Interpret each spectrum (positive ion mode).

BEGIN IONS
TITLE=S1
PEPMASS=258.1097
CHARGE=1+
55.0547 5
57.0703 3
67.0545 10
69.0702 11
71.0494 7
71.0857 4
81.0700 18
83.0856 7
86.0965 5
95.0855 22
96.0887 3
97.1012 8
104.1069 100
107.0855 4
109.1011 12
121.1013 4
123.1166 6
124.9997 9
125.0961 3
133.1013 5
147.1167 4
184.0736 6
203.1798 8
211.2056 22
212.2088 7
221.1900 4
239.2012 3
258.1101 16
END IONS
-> Best ion formula, uncertain: C8H21NO6P+. Class: Glycerophospholipids. Confidence 0.89. RT 3.6 min.
Fragment ions: m/z 55.0547 C4H7+; m/z 67.0545 C5H7+; m/z 69.0702 C5H9+; m/z 71.0494 C4H7O+; m/z 81.0700 C6H9+; m/z 83.0856 C6H11+; m/z 86.0965 C5H12N+; m/z 95.0855 C7H11+; m/z 97.1012 C7H13+; m/z 104.1069 C5H14NO+; m/z 109.1011 C8H13+; m/z 124.9997 C2H6O4P+; m/z 184.0736 C5H15NO4P+ (C3H6O2 lost); m/z 258.1101 C8H21NO6P+ precursor

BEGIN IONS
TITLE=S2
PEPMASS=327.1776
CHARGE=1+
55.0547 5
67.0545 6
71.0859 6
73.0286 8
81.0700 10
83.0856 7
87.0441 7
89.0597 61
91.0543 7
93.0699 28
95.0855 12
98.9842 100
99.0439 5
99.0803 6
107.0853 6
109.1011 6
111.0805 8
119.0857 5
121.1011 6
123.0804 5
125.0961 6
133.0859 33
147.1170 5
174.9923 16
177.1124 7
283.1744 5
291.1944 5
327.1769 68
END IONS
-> Tentatively 6-oxo-6-[2-(2-pentoxyethoxy)ethoxy]hexanoic acid, CCCCCOCCOCCOC(=O)CCCCC(=O)O or a related isomer (C15H28O6, [M+Na]+). This ion alone may not settle the call. Confidence 0.51. RT 3.7 min.
Fragment ions: m/z 55.0547 C4H7+; m/z 67.0545 C5H7+; m/z 71.0859 C5H11+; m/z 73.0286 C3H5O2+; m/z 81.0700 C6H9+; m/z 83.0856 C6H11+; m/z 87.0441 C4H7O2+; m/z 89.0597 C4H9O2+; m/z 91.0543 C7H7+; m/z 93.0699 C7H9+; m/z 95.0855 C7H11+; m/z 99.0439 C5H7O2+; m/z 99.0803 C6H11O+; m/z 107.0853 C8H11+; m/z 109.1011 C8H13+; m/z 111.0805 C7H11O+; m/z 119.0857 C9H11+; m/z 121.1011 C9H13+; m/z 123.0804 C8H11O+; m/z 125.0961 C8H13O+; m/z 133.0859 C6H13O3+; m/z 147.1170 C11H15+; m/z 177.1124 C8H17O4+; m/z 327.1769 C15H28NaO6+ precursor

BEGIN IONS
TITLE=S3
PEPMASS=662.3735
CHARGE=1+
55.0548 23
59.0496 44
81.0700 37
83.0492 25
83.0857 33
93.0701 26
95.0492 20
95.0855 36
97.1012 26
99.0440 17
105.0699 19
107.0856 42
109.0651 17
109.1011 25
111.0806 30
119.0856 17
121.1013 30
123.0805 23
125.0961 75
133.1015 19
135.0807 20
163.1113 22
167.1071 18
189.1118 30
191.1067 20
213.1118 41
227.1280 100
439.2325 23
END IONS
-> Best ion formula, uncertain: C32H56NO13+. This scan alone may not settle the call. Confidence 0.72. RT 3.8 min.
Fragment ions: m/z 55.0548 C4H7+; m/z 59.0496 C3H7O+; m/z 81.0700 C6H9+; m/z 83.0492 C5H7O+; m/z 83.0857 C6H11+; m/z 93.0701 C7H9+; m/z 95.0492 C6H7O+; m/z 95.0855 C7H11+; m/z 97.1012 C7H13+; m/z 99.0440 C5H7O2+; m/z 105.0699 C8H9+; m/z 107.0856 C8H11+; m/z 109.0651 C7H9O+; m/z 109.1011 C8H13+; m/z 111.0806 C7H11O+; m/z 119.0856 C9H11+; m/z 121.1013 C9H13+; m/z 123.0805 C8H11O+; m/z 125.0961 C8H13O+; m/z 133.1015 C10H13+; m/z 135.0807 C9H11O+; m/z 163.1113 C11H15O+; m/z 167.1071 C10H15O2+; m/z 189.1118 C9H17O4+; m/z 191.1067 C12H15O2+; m/z 213.1118 C11H17O4+; m/z 227.1280 C12H19O4+; m/z 439.2325 C23H35O8+

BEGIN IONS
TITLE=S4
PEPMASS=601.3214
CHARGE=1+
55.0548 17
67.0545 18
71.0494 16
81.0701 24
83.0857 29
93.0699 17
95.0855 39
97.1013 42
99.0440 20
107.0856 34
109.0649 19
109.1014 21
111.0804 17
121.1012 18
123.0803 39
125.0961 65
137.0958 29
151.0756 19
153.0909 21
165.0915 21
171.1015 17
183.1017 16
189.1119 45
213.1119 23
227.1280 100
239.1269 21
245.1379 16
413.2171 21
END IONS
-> Likely formula C30H48O12 ([M+H]+, ion C30H49O12+). This scan alone may not settle the call. Confidence 0.84. RT 3.8 min.
Fragment ions: m/z 55.0548 C4H7+; m/z 67.0545 C5H7+; m/z 71.0494 C4H7O+; m/z 81.0701 C6H9+; m/z 83.0857 C6H11+; m/z 93.0699 C7H9+; m/z 95.0855 C7H11+; m/z 97.1013 C7H13+; m/z 99.0440 C5H7O2+; m/z 107.0856 C8H11+; m/z 109.0649 C7H9O+; m/z 109.1014 C8H13+; m/z 111.0804 C7H11O+; m/z 121.1012 C9H13+; m/z 123.0803 C8H11O+; m/z 125.0961 C8H13O+; m/z 137.0958 C9H13O+; m/z 151.0756 C9H11O2+; m/z 153.0909 C9H13O2+; m/z 165.0915 C10H13O2+; m/z 171.1015 C9H15O3+; m/z 183.1017 C10H15O3+; m/z 189.1119 C9H17O4+; m/z 213.1119 C11H17O4+; m/z 227.1280 C12H19O4+; m/z 239.1269 C13H19O4+; m/z 245.1379 C12H21O5+; m/z 413.2171 C21H33O8+

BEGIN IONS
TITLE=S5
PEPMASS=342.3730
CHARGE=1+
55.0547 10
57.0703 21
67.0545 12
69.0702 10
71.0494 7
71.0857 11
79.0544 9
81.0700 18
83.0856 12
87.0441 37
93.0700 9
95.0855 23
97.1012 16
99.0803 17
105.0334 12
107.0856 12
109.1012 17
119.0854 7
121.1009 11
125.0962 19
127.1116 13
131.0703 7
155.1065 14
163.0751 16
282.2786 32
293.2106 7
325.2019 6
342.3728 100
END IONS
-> Best ion formula, uncertain: C22H48NO+. This scan alone may not settle the call. RT 4.0 min.

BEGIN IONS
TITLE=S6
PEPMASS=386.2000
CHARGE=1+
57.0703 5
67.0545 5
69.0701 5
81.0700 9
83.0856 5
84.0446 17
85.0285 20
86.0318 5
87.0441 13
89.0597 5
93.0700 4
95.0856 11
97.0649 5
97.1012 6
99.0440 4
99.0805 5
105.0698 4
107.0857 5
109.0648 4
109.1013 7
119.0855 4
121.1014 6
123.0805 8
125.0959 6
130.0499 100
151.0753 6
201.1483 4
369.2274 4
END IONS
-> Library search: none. Ranked ion formulas (unconfirmed): C19H32NO5S+ (score 0.09, explains 96%). Low-mass fragments fit 130.0499 C5H8NO3+, 125.0959 C8H13O+, 123.0805 C8H11O+, 121.1014 C9H13+, 109.1013 C8H13+, 97.1012 C7H13+, 95.0856 C7H11+, 89.0597 C4H9O2+, 87.0441 C4H7O2+, 85.0285 C4H5O2+, 84.0446 C4H6NO+, 83.0856 C6H11+, 81.0700 C6H9+, 69.0701 C5H9+, 67.0545 C5H7+. Commonly read as 84.0446 (glutamate or glutamine fragment), though other structures fit. RT 4.0 min.

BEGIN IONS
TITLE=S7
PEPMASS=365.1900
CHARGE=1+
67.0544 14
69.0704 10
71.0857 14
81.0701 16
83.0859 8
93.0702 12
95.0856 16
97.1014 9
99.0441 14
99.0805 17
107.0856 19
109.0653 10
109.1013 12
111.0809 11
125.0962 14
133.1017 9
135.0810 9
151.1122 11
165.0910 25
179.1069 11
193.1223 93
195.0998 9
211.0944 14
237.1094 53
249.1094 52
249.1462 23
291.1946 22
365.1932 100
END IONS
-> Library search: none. No confident formula. Low-mass fragments fit 151.1122 C10H15O+, 135.0810 C9H11O+, 133.1017 C10H13+, 125.0962 C8H13O+, 111.0809 C7H11O+, 109.1013 C8H13+, 109.0653 C7H9O+, 107.0856 C8H11+, 99.0805 C6H11O+, 99.0441 C5H7O2+, 97.1014 C7H13+, 95.0856 C7H11+, 93.0702 C7H9+, 83.0859 C6H11+, 81.0701 C6H9+, 71.0857 C5H11+, 69.0704 C5H9+, 67.0544 C5H7+. RT 4.0 min.

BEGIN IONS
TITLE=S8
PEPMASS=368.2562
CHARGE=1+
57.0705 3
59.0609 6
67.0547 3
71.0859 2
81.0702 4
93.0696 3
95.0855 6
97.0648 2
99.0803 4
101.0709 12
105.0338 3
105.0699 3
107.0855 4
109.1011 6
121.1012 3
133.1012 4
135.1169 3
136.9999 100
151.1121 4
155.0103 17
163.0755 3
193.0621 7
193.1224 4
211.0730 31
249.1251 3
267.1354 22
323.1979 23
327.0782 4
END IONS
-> Best ion formula, uncertain: C17H39NO5P+. Confidence 0.51. RT 4.3 min.
Fragment ions: m/z 81.0702 C6H9+; m/z 95.0855 C7H11+; m/z 99.0803 C6H11O+; m/z 107.0855 C8H11+; m/z 109.1011 C8H13+; m/z 136.9999 C3H6O4P+; m/z 155.0103 C3H8O5P+; m/z 193.0621 C7H14O4P+; m/z 211.0730 C7H16O5P+; m/z 267.1354 C11H24O5P+; m/z 323.1979 C15H32O5P+ (C2H7N lost)

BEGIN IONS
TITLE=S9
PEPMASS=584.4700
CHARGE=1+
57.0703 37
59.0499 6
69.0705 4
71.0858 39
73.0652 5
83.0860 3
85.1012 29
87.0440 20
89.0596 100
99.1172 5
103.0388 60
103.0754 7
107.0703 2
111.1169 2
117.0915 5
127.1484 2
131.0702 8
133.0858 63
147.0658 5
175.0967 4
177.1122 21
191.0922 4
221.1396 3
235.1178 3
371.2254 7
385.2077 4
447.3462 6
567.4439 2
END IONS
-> Tentatively CCCCCCCCCCCCCCOCCOCCOCCOCCOCCOCCOCCOCCO or a related isomer (C30H62O9, [M+NH4]+). Class: Organooxygen compounds. Confidence 0.57. RT 5.1 min.
Fragment ions: m/z 57.0703 C4H9+; m/z 59.0499 C3H7O+; m/z 71.0858 C5H11+; m/z 73.0652 C4H9O+; m/z 85.1012 C6H13+; m/z 87.0440 C4H7O2+; m/z 89.0596 C4H9O2+; m/z 99.1172 C7H15+; m/z 103.0388 C4H7O3+; m/z 103.0754 C5H11O2+; m/z 117.0915 C6H13O2+; m/z 131.0702 C6H11O3+; m/z 133.0858 C6H13O3+; m/z 147.0658 C6H11O4+; m/z 175.0967 C8H15O4+; m/z 177.1122 C8H17O4+; m/z 191.0922 C8H15O5+
Ranked candidates for C30H62O9 [M+NH4]+: CCCCCCCCCCCCCCOCCOCCOCCOCCOCCOCCOCCOCCO (57%); not listed (43%)

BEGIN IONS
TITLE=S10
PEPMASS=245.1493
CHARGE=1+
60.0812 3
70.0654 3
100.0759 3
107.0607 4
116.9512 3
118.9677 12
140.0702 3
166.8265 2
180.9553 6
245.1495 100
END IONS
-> Best ion formula, uncertain: C11H21N2O4+. This ion alone may not settle the call. RT 6.5 min.

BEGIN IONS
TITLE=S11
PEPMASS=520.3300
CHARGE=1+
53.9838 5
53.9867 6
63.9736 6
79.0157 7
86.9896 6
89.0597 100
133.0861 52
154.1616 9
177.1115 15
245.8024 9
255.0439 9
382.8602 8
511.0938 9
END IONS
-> Likely undecaethylene glycol, OCCOCCOCCOCCOCCOCCOCCOCCOCCOCCOCCO (C22H46O12, [M+NH4]+). Confidence 0.85. RT 8.8 min.
Fragment ions: m/z 89.0597 C4H9O2+; m/z 133.0861 C6H13O3+; m/z 177.1115 C8H17O4+
Ranked candidates for C22H46O12 [M+NH4]+: undecaethylene glycol, OCCOCCOCCOCCOCCOCCOCCOCCOCCOCCOCCO (85%); not listed (15%)

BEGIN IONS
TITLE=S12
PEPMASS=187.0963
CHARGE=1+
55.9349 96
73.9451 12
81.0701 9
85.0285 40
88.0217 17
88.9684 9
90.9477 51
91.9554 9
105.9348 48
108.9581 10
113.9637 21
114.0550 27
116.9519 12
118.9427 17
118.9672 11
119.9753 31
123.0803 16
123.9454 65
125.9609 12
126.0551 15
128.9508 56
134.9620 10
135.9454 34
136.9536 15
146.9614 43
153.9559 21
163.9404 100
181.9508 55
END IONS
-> Reads as inorganic or metal-containing ion. Confidence 0.80. RT 9.2 min.

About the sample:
Source given for the study: environmental samples
MS platform: Q Exactive
Study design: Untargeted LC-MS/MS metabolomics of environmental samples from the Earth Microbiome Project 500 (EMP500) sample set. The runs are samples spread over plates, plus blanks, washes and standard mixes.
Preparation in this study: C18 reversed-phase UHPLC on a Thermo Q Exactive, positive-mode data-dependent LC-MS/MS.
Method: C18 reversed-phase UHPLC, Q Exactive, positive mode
Project: EMP 500 Metabolomics
Accession: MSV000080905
